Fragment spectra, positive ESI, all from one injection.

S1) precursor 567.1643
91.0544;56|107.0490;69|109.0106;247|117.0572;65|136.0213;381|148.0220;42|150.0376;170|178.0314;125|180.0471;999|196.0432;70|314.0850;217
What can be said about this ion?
By mass alone: 107.0490 C7H7O+, 91.0544 C7H7+. Observed at 258 s.

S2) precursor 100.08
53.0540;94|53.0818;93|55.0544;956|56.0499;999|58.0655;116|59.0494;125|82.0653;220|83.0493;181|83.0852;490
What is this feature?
Unassigned. Observed at 262 s.

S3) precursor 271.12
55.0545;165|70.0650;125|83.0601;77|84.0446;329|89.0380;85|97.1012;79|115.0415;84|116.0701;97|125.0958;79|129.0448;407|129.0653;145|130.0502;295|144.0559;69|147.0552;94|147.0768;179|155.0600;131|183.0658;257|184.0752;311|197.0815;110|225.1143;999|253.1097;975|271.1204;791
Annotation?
By mass alone: 144.0559 C8H6N3+, 129.0448 C8H5N2+, 125.0958 C8H13O+, 97.1012 C7H13+, 84.0446 C4H6NO+, 83.0601 C4H7N2+, 70.0650 C4H8N+, 55.0545 C4H7+. Observed at 267 s.

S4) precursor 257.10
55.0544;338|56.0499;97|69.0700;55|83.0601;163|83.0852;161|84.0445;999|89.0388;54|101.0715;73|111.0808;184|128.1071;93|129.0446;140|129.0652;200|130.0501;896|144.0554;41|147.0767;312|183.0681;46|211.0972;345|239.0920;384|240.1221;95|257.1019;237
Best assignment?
By mass alone: 147.0767 C5H11N2O3+, 129.0446 C8H5N2+, 111.0808 C7H11O+, 89.0388 C7H5+, 84.0445 C4H6NO+, 83.0852 C6H11+, 83.0601 C4H7N2+, 69.0700 C5H9+, 56.0499 C3H6N+, 55.0544 C4H7+. Observed at 268 s.

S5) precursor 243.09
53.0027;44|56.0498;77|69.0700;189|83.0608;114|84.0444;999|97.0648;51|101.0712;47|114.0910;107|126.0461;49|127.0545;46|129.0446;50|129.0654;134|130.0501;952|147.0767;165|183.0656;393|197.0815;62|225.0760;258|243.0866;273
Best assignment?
By mass alone: 129.0654 C5H9N2O2+, 129.0446 C8H5N2+, 114.0910 C6H12NO+, 97.0648 C6H9O+, 84.0444 C4H6NO+, 83.0608 C4H7N2+, 69.0700 C5H9+, 56.0498 C3H6N+. Observed at 269 s.

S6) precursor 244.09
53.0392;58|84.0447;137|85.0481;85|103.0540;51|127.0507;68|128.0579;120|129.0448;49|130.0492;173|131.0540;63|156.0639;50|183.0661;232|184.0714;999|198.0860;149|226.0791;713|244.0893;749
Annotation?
By mass alone: 103.0540 C8H7+, 84.0447 C4H6NO+. Observed at 271 s.

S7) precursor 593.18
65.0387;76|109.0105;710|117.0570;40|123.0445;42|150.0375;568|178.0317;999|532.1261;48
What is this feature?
By mass alone: 65.0387 C5H5+. Observed at 272 s.

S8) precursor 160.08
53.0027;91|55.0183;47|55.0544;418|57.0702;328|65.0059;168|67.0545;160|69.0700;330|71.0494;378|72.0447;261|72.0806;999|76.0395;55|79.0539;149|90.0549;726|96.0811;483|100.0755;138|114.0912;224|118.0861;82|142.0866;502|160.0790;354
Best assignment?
By mass alone: 114.0912 C6H12NO+, 100.0755 C5H10NO+, 96.0811 C6H10N+, 72.0806 C4H10N+, 72.0447 C3H6NO+, 71.0494 C4H7O+, 69.0700 C5H9+, 67.0545 C5H7+, 57.0702 C4H9+, 55.0544 C4H7+. Observed at 280 s.

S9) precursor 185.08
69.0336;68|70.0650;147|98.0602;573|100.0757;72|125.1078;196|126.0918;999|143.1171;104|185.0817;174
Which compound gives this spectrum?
By mass alone: 69.0336 C4H5O+. Observed at 281 s.

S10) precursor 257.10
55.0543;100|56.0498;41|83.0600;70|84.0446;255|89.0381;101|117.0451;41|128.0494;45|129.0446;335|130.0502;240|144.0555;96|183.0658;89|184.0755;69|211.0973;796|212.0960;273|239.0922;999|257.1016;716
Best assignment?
By mass alone: 144.0555 C8H6N3+, 129.0446 C8H5N2+, 89.0381 C7H5+, 84.0446 C4H6NO+, 83.0600 C4H7N2+, 55.0543 C4H7+. Observed at 303 s.

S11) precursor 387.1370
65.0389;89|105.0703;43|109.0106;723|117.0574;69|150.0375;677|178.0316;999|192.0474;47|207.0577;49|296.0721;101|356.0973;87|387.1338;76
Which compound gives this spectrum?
By mass alone: 65.0389 C5H5+. Observed at 308 s.

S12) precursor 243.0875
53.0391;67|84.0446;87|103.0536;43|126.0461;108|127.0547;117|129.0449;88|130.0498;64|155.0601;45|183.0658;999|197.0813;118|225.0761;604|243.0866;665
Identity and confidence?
By mass alone: 129.0449 C8H5N2+. Observed at 319 s.

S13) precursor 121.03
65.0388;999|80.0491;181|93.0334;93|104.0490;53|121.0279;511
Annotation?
By mass alone: 93.0334 C6H5O+, 65.0388 C5H5+. Observed at 324 s.

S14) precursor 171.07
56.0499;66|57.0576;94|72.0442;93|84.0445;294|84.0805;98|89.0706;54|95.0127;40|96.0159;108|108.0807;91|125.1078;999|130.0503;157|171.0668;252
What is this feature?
By mass alone: 108.0807 C7H10N+, 84.0805 C5H10N+, 56.0499 C3H6N+. Observed at 326 s.

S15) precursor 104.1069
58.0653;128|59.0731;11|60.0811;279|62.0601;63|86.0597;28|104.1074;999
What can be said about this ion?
By mass alone: 62.0601 C2H8NO+, 60.0811 C3H10N+, 58.0653 C3H8N+. Observed at 409 s.

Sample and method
Organism: Homo sapiens
Instrument: Q Exactive
Smoking: ExSmoker
Clinical group: resistant hypertension patients
Material: urine
Extract: chloroform/methanol/water (1:3:1)
Method: pHILIC, Q Exactive, positive mode MS/MS
Dataset: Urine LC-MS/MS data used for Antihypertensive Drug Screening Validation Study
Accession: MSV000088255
